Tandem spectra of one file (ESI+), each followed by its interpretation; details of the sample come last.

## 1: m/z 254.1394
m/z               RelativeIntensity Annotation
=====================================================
79.0562           6
84.0826           4
103.0535          4
105.0711          100               C8H9+
106.0748          7
110.0699          5
126.0570          6
132.0850          4
134.0945          6
175.1251          4
192.1028          10                C11H14NO2+ (loss of C2H6O2)
198.9301          16
210.1148          12                C11H16NO3+ (loss of C2H4O)
216.9404          23
218.1183          9                 C13H16NO2+ (loss of 2 H2O)
234.9523          53
235.9521          7
236.1293          48                C13H18NO3+ (loss of H2O)
236.9497          5
Annotation: Ion formula probably C13H20NO4+. Another ion of the same compound would help confirm this. Confidence 0.80. Eluted at 173 s.

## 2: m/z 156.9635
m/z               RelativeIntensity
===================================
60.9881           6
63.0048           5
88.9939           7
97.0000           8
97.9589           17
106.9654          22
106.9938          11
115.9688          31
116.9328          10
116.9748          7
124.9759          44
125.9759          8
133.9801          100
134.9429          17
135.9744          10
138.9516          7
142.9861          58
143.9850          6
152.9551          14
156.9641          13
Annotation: Likely inorganic or metal-containing ion. Confidence 0.80. Eluted at 99 s.

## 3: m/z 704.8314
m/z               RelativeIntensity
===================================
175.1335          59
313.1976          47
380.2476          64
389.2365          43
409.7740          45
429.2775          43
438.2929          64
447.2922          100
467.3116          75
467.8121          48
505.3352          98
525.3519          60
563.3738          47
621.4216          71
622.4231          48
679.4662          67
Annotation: Likely siloxane background ion. A better scan would help confirm this. Confidence 0.86. Eluted at 578 s.

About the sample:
Organism or sample type: Mus musculus
Mass spectrometer: maXis
Preparation in this study: C18 reversed-phase UHPLC, Bruker maXis Impact QTOF, positive polarity LC-MS/MS.
Method: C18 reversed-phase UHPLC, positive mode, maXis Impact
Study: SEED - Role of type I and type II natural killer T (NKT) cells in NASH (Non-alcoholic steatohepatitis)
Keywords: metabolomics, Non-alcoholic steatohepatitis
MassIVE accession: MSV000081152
